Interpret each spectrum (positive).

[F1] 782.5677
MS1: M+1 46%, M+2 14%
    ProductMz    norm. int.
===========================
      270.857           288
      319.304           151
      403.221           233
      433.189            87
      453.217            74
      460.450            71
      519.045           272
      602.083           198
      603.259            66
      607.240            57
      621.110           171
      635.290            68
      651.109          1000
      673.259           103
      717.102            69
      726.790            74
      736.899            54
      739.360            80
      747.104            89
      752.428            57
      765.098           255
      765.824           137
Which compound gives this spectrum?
Best ion formula, uncertain: C44H81NO8P+. A better scan would help confirm this. Some main peaks are unassigned, so the spectrum may be mixed. RT = 4182 s Collision energy 35.

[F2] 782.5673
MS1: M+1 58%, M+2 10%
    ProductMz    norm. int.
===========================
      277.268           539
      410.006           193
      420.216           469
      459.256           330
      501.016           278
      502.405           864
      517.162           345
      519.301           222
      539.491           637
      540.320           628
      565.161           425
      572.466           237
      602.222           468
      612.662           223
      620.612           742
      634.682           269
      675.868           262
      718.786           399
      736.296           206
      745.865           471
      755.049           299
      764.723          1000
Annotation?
Best ion formula, uncertain: C44H81NO8P+. A better scan would help confirm this. Some main peaks are unassigned, so the spectrum may be mixed. RT = 4196 s Collision energy 35.

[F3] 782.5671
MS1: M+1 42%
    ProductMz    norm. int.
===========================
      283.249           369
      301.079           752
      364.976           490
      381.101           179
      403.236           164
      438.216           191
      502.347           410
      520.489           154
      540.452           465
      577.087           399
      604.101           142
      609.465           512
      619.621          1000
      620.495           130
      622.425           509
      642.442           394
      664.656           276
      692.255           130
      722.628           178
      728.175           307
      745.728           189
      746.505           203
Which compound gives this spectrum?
Best ion formula, uncertain: C44H81NO8P+. A better scan would help confirm this. RT = 4163 s Collision energy 35.

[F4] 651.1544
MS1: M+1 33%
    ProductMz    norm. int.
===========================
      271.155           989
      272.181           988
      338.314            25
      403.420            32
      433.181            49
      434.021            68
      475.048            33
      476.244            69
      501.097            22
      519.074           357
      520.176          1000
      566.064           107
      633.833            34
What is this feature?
The ion is C29H31O17+. A better scan would help confirm this. Some main peaks are unassigned, so the spectrum may be mixed. RT = 4073 s Collision energy 35.

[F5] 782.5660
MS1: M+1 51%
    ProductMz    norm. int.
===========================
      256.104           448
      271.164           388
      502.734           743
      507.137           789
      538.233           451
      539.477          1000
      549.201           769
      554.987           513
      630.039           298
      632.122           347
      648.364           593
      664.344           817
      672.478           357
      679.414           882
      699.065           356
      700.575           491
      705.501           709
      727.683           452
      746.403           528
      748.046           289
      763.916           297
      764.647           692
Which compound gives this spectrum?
Best ion formula, uncertain: C44H81NO8P+. A better scan would help confirm this. Some main peaks are unassigned, so the spectrum may be mixed. RT = 4130 s Collision energy 35.

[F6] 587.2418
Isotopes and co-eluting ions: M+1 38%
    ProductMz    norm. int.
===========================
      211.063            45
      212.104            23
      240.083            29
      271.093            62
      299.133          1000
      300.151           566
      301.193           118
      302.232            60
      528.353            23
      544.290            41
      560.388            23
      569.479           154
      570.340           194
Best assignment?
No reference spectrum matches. Candidate ion formulas, none certain: C30H39N2O8S+ (score 0.14, explains 70%). RT = 4130 s Collision energy 35.

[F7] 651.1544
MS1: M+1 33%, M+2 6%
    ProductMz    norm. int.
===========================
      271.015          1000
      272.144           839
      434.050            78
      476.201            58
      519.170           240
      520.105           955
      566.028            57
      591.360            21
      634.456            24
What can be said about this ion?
The ion is C29H31O17+. A better scan would help confirm this. RT = 4071 s Collision energy 35.

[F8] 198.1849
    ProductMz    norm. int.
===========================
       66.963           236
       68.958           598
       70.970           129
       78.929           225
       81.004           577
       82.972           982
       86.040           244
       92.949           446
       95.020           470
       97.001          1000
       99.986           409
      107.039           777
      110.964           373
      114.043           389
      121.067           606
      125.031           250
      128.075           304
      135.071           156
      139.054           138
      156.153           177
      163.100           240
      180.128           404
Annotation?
Best ion formula, uncertain: C12H24NO+. Some main peaks are unassigned, so the spectrum may be mixed. RT = 4092 s Collision energy 35.

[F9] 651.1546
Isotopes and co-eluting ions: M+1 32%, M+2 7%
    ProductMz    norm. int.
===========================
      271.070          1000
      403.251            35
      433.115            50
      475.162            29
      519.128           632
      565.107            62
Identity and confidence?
The ion is C29H31O17+. A better scan would help confirm this. Some main peaks are unassigned, so the spectrum may be mixed. RT = 4069 s Collision energy 35.

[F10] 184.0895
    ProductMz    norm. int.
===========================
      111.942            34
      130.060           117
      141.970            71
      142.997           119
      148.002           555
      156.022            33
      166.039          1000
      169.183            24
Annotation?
Best ion formula, uncertain: C6H15O6+. The selected precursor is its M+1 isotope peak. RT = 4186 s Collision energy 35.

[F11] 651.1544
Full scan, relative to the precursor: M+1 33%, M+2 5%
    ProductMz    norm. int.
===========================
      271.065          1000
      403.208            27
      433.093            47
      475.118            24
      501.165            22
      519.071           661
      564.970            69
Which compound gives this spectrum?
Best ion formula, uncertain: C29H31O17+. Estimated probability 0.70. RT = 4102 s Collision energy 35.
Possible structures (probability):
Malonylapiin, O=C(O)CC(=O)OCC1OC(Oc2cc(O)c3c(=O)cc(-c4ccc(O)cc4)oc3c2)C(OC2OCC(O)(CO)C2O)C(O)C1O as [M+H]+ (7%)
O=C(O)CC(=O)OCC1OC(Oc2cc3c(O)cc(O)cc3[o+]c2-c2ccc(O)cc2)C(OC2OCC(O)C(O)C2O)C(O)C1O as [M]+ (4%)
something else (89%)

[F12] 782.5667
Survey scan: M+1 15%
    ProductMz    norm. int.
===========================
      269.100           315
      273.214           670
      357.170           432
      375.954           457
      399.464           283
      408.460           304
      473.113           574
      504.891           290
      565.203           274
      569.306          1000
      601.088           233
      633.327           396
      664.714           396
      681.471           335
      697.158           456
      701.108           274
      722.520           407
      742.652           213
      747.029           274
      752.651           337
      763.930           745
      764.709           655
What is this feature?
Best ion formula, uncertain: C44H81NO8P+. A better scan would help confirm this. Some main peaks are unassigned, so the spectrum may be mixed. RT = 4097 s Collision energy 35.

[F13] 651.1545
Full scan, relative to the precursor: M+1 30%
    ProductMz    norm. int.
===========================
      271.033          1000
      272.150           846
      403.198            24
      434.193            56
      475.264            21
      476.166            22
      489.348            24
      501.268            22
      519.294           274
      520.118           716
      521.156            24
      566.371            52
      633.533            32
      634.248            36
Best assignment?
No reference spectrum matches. Candidate ion formulas, none certain: C23H32N4O16P+ (score 0.10, explains 64%). RT = 4107 s Collision energy 35.

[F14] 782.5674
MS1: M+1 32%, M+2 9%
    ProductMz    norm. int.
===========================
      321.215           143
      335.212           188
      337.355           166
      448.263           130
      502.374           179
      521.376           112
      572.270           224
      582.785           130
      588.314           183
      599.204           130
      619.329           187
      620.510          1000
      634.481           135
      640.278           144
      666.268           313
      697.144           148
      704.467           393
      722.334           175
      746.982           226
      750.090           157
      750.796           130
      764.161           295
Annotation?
Best ion formula, uncertain: C44H81NO8P+. A better scan would help confirm this. Some main peaks are unassigned, so the spectrum may be mixed. RT = 4194 s Collision energy 35.

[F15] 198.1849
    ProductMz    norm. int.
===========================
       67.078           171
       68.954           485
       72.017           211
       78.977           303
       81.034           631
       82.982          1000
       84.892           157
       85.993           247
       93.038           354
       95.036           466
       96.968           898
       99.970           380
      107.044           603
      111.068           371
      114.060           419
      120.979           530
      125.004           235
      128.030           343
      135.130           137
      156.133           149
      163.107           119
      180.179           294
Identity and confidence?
Best ion formula, uncertain: C12H24NO+. Some main peaks are unassigned, so the spectrum may be mixed. RT = 4144 s Collision energy 35.

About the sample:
Listed for the study as a whole: Petroselinum crispum, blank sample
Acquired on: LTQ-FT (Thermo Fisher Scientific)
This injection: organism: Petroselinum crispum; tissue: shoot; treatment: greenhouse grown, 15N labeled; cultivar: Paramount
Project: LC-MS analysis of parsley
Accession: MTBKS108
